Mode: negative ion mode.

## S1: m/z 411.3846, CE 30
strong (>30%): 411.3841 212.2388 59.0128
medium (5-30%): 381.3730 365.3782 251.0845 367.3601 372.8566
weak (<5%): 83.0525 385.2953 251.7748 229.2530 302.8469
Neutral losses: CH2O to 381.3730, CH2O2 to 365.3782. No confident formula. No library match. tR 1319 s.

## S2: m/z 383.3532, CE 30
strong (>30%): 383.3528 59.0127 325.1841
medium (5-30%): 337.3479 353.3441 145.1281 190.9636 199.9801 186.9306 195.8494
Composition C24H47O3-; not identified further. tR 1320 s.

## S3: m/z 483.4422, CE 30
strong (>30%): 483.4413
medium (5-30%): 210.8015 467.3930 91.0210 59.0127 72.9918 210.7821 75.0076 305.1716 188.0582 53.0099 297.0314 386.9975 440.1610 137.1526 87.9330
Ion formula probably C30H59O4-. The spectrum may be mixed. tR 1321 s.

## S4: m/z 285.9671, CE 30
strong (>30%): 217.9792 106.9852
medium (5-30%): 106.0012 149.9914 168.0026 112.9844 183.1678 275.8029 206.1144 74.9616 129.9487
Reads as inorganic or metal-containing ion. Confidence 0.80. tR 1323 s.

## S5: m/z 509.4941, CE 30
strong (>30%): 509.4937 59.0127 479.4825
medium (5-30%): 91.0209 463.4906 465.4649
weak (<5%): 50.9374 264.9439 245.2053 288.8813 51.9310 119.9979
Ion formula probably C33H65O3-. tR 1323 s.

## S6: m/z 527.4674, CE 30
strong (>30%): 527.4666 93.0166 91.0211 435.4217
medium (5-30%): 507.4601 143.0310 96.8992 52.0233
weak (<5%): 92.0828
Ion formula probably C32H63O5-. This ion alone may not settle the call. tR 1323 s.

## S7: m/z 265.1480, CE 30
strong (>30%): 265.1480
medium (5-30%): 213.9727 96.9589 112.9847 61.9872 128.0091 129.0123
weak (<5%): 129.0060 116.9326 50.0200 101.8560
Composition C12H25O4S-; not identified further. The spectrum may be mixed. tR 1324 s.

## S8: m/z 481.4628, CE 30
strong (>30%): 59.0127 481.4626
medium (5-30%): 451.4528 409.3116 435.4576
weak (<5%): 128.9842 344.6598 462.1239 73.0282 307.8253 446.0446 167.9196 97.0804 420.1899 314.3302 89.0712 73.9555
Composition C31H61O3-; not identified further. tR 1324 s.

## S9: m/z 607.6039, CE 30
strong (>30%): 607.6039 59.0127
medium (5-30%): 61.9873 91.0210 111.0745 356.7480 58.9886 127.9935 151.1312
Reads as inorganic or metal-containing ion. A better scan would help confirm this. Confidence 0.78. tR 1324 s.

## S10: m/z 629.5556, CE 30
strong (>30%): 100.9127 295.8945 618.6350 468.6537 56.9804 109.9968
Reads as inorganic or metal-containing ion. Confidence 0.65. tR 1326 s.

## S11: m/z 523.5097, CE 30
strong (>30%): 523.5093 [precursor] 59.0127 [C2H3O2-] 213.0903 493.4983 [C33H65O2- loss of CH2O]
medium (5-30%): 479.4830 [C32H63O2- loss of C2H4O] 213.0790 455.4114 477.5033 [C33H65O- loss of CH2O2] 91.0211 100.0675 303.8996 208.7890 379.9638 96.9583 182.9836 259.1267
weak (<5%): 51.9149
Ion formula probably C34H67O3-. Confidence 0.85. tR 1328 s.

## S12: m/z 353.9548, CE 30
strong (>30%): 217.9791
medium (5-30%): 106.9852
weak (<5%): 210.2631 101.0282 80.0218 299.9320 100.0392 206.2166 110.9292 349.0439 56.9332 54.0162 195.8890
Reads as inorganic or metal-containing ion. Confidence 0.65. tR 1329 s.

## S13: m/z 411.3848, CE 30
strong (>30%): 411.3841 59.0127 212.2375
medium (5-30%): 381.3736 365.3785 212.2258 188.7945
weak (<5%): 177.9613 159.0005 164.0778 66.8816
Composition C26H51O3-; not identified further. A better scan would help confirm this. tR 1329 s.

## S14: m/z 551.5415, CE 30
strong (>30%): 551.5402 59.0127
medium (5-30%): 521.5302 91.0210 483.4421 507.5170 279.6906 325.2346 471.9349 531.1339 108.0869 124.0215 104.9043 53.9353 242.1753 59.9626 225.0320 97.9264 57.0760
Composition C36H71O3-; not identified further. A better scan would help confirm this. tR 1331 s.

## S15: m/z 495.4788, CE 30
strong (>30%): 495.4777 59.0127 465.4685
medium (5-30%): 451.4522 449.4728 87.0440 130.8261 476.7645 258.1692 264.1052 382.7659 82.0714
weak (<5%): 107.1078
Composition C32H63O3-; not identified further. tR 1332 s.

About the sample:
Acquired on: Thermo Q Exactive HF-X Orbitrap
Preparation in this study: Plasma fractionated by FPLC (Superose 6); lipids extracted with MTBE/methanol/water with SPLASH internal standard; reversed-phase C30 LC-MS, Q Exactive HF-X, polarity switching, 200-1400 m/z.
Run type: pooled QC
Method: reversed phase C30, polarity switching
Sample metadata: chromatography: Reversed phase; Thermo Accucore C30 (150 x 2.1 mm, 2.6 µm); sample source: Plasma VLDL Fraction; sec fraction: QC Pool
Project: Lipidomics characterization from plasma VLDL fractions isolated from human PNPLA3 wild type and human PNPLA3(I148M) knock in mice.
